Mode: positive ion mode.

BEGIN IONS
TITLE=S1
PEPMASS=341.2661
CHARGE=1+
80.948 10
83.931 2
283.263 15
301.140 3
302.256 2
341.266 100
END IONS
Ion formula C18H38NaO4+; adduct and structure open. Another ion of the same compound would help confirm this. RT 416 s.

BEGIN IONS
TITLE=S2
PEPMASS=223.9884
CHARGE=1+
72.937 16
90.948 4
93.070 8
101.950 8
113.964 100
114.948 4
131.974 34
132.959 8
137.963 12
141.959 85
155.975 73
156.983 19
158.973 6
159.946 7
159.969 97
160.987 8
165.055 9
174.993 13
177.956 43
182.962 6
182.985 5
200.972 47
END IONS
Likely inorganic or metal-containing ion. RT 426 s.

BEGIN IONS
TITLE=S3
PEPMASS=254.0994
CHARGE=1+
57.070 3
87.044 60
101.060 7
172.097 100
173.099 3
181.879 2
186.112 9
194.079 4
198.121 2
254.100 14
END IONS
Tentatively 2-[acetyl(2-acetyloxyethyl)amino]ethyl acetate, CC(=O)OCCN(CCOC(C)=O)C(C)=O (C10H17NO5, [M+Na]+). Likely class: Carboxylic acids and derivatives. RT 421 s.
Peak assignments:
- 87.044: C4H7O2+ (loss of C6H10NNaO3)
- 101.060: C5H9O2+ (loss of C5H8NNaO3)
- 172.097: C8H14NO3+ (loss of C2H3NaO2)
- 186.112: C9H16NO3+ (loss of CHNaO2)
- 194.079: C8H13NNaO3+ (loss of C2H4O2)
- 254.100: C10H17NNaO5+ (precursor)
Chance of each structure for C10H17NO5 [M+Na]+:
- 2-[acetyl(2-acetyloxyethyl)amino]ethyl acetate, CC(=O)OCCN(CCOC(C)=O)C(C)=O (65%)
- not listed (35%)

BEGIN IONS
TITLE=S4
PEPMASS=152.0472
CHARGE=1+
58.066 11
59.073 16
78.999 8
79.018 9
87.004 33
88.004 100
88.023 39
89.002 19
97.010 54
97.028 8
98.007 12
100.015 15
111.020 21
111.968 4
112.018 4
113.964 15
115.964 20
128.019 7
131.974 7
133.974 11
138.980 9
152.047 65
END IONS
Small ions: 97.028 C5H5O2+, 79.018 C5H3O+, 58.066 C3H8N+. No formula scored well. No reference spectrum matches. RT 422 s.

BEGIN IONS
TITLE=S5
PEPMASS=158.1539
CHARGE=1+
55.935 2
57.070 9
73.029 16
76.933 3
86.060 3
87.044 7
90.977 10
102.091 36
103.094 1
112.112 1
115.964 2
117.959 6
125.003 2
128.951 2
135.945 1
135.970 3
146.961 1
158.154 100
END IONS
Ion formula probably C9H20NO+. RT 425 s.
Peak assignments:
- 57.070: C4H9+ (loss of C5H11NO)
- 86.060: C4H8NO+ (loss of C5H12)
- 102.091: C5H12NO+ (loss of C4H8)
- 158.154: C9H20NO+ (precursor)

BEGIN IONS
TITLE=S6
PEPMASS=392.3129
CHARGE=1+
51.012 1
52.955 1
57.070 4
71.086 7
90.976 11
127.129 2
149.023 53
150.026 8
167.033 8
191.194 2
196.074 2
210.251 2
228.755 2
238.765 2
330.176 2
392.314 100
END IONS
Small ions: 71.086 C5H11+, 57.070 C4H9+. No formula scored well. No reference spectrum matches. RT 415 s.

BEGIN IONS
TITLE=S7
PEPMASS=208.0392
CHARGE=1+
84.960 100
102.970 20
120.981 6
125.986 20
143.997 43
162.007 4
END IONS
Probably not a sample metabolite as such: calcium adduct ion, CaC7H10N3O2+. RT 415 s.

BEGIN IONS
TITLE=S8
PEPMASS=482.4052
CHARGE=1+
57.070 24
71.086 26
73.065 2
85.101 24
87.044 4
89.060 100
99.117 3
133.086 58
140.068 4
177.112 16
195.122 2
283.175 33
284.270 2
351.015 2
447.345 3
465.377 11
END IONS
Ion C25H56NO7+, likely [M+NH4]+ of C25H52O7; structure open. RT 427 s.
Peak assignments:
- 57.070: C4H9+
- 71.086: C5H11+
- 85.101: C6H13+
- 87.044: C4H7O2+
- 283.175: C12H27O7+ (loss of C13H29N)
- 465.377: C25H53O7+ (loss of NH3)
Chance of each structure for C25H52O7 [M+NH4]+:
- CCCCCCCCCCCCCOCCOCCOCCOCCOCCOCCO (28%)
- CCCCCCCCCCCC(C)OCCOCCOCCOCCOCCOCCO (in silico) (6%)
- not listed (66%)

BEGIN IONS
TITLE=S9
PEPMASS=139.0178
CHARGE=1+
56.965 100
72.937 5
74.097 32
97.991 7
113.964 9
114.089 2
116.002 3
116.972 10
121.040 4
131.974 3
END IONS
Likely inorganic or metal-containing ion. RT 416 s.

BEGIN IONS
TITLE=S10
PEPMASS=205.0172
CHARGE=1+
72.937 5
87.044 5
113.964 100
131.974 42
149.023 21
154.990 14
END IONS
Likely inorganic or metal-containing ion. RT 428 s.

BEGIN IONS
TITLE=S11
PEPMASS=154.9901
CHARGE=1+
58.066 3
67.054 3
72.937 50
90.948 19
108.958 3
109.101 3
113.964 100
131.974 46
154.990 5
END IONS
Likely inorganic or metal-containing ion. RT 424 s.

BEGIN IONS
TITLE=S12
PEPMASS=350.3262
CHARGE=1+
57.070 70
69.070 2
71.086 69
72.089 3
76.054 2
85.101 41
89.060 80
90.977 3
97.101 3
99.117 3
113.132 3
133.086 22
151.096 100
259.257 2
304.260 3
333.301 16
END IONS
Tentatively 2-[2-(2-tridecoxyethoxy)ethoxy]ethanol, CCCCCCCCCCCCCOCCOCCOCCO or a related isomer (C19H40O4, [M+NH4]+). RT 420 s.
Peak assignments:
- 57.070: C4H9+
- 71.086: C5H11+
- 85.101: C6H13+
- 151.096: C6H15O4+ (loss of C13H29N)
- 333.301: C19H41O4+ (loss of NH3)
Chance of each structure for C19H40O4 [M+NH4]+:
- 2-[2-(2-tridecoxyethoxy)ethoxy]ethanol, CCCCCCCCCCCCCOCCOCCOCCO (58%)
- 2-[2-[2-(11-methyldodecoxy)ethoxy]ethoxy]ethanol, CC(C)CCCCCCCCCCOCCOCCOCCO (7%)
- not listed (35%)

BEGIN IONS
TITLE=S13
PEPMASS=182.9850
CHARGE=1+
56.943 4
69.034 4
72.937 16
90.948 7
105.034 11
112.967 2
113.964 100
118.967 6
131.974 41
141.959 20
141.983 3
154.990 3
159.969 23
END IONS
Likely inorganic or metal-containing ion. RT 424 s.

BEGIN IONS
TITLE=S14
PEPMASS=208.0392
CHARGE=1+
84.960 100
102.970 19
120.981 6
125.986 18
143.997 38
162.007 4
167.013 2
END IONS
Probably not a sample metabolite as such: calcium adduct ion, CaC7H10N3O2+. RT 427 s.

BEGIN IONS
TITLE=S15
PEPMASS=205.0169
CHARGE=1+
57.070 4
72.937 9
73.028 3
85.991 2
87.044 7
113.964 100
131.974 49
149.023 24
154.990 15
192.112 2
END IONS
Likely inorganic or metal-containing ion. RT 416 s.

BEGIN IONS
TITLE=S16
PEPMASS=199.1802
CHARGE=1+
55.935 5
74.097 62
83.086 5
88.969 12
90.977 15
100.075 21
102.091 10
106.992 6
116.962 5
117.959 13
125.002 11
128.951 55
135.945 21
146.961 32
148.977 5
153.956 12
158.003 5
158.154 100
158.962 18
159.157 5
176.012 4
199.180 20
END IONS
Ion formula probably C11H23N2O+. RT 416 s.
Peak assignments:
- 74.097: C4H12N+ (loss of C7H11NO)
- 83.086: C6H11+ (loss of C5H12N2O)
- 100.075: C5H10NO+ (loss of C6H13N)
- 102.091: C5H12NO+ (loss of C6H11N)
- 158.154: C9H20NO+ (loss of C2H3N)
- 199.180: C11H23N2O+ (precursor)

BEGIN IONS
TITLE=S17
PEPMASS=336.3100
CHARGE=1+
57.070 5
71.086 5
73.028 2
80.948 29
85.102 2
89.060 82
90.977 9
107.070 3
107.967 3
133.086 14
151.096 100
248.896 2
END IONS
[M+NH4]+ of C18H38O4; probably Triethylene Glycol Monododecyl Ether, CCCCCCCCCCCCOCCOCCOCCO or a near isomer. RT 415 s.
Peak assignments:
- 57.070: C4H9+
- 71.086: C5H11+
- 151.096: C6H15O4+ (loss of C12H27N)
Chance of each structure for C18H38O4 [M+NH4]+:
- Triethylene Glycol Monododecyl Ether, CCCCCCCCCCCCOCCOCCOCCO (78%)
- 2-[2-(2-dodecan-2-yloxyethoxy)ethoxy]ethanol, CCCCCCCCCCC(C)OCCOCCOCCO (5%)
- 2-[2-(2-dodecan-3-yloxyethoxy)ethoxy]ethanol, CCCCCCCCCC(CC)OCCOCCOCCO (4%)
- not listed (13%)

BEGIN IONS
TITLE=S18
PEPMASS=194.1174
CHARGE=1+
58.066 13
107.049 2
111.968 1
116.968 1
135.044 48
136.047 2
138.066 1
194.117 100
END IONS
Tentatively (4-carboxyphenyl)methyl-trimethylazanium, C[N+](C)(C)Cc1ccc(C(=O)O)cc1 (C11H16NO2, [M]+). RT 418 s.
Peak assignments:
- 58.066: C3H8N+ (loss of C8H8O2)
- 107.049: C7H7O+ (loss of C4H9NO)
- 135.044: C8H7O2+ (loss of C3H9N)
- 194.117: C11H16NO2+ (precursor)
Chance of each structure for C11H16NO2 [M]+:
- (4-carboxyphenyl)methyl-trimethylazanium, C[N+](C)(C)Cc1ccc(C(=O)O)cc1 (58%)
- (3-carboxyphenyl)methyl-trimethylazanium, C[N+](C)(C)Cc1cccc(C(=O)O)c1 (6%)
- not listed (36%)

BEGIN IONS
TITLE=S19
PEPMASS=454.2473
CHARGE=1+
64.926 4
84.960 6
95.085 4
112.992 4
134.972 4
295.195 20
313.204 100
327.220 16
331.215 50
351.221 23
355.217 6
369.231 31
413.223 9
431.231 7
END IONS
Candidate ion formulas, none certain: C20H42NO6P2+, score 0.36. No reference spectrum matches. RT 428 s.

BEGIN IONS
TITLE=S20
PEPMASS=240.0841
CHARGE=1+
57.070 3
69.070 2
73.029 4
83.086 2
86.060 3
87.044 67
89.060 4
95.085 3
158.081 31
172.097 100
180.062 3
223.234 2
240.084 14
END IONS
Ion formula probably C9H15NNaO5+. Another ion of the same compound would help confirm this. RT 419 s.
Peak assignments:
- 73.029: C3H5O2+ (loss of C6H10NNaO3)
- 87.044: C4H7O2+ (loss of C5H8NNaO3)
- 89.060: C4H9O2+ (loss of C5H6NNaO3)
- 158.081: C7H12NO3+ (loss of C2H3NaO2)
- 172.097: C8H14NO3+ (loss of CHNaO2)
- 240.084: C9H15NNaO5+ (precursor)

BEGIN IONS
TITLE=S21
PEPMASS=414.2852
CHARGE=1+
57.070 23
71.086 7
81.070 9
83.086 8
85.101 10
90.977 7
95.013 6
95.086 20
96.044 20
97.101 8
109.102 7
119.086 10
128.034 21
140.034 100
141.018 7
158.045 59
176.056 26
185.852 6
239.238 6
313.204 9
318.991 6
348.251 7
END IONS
Ion C22H40NO6+, likely [M+H]+ of C22H39NO6; structure open. RT 420 s.
Peak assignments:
- 57.070: C4H9+
- 71.086: C5H11+
- 81.070: C6H9+
- 83.086: C6H11+
- 85.101: C6H13+
- 95.013: C5H3O2+
- 95.086: C7H11+
- 96.044: C5H6NO+
- 97.101: C7H13+
- 109.102: C8H13+
- 119.086: C9H11+
- 128.034: C5H6NO3+
- 140.034: C6H6NO3+
- 141.018: C6H5O4+
- 158.045: C6H8NO4+
- 176.056: C6H10NO5+

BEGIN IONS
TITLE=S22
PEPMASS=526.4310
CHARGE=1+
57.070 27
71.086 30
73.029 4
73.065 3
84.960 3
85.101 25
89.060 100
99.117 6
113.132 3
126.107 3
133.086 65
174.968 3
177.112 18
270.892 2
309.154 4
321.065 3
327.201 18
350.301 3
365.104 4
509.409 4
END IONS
Tentatively CCCCCCCCCCCCCOCCOCCOCCOCCOCCOCCOCCO or a related isomer (C27H56O8, [M+NH4]+). RT 428 s.
Peak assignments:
- 57.070: C4H9+
- 71.086: C5H11+
- 73.029: C3H5O2+
- 85.101: C6H13+
- 99.117: C7H15+
- 327.201: C14H31O8+ (loss of C13H29N)
Chance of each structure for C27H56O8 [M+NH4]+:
- CCCCCCCCCCCCCOCCOCCOCCOCCOCCOCCOCCO (70%)
- CC(C)CCCCCCCCCCOCCOCCOCCOCCOCCOCCOCCO (4%)
- not listed (26%)

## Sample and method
Source given for the study: food metagenome
MS platform: maXis
Material: food and beverage
Method: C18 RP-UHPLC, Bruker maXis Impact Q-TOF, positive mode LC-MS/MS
Extract: ethanol
Project: Global Foodomics dataset 3500
Tags: food
MassIVE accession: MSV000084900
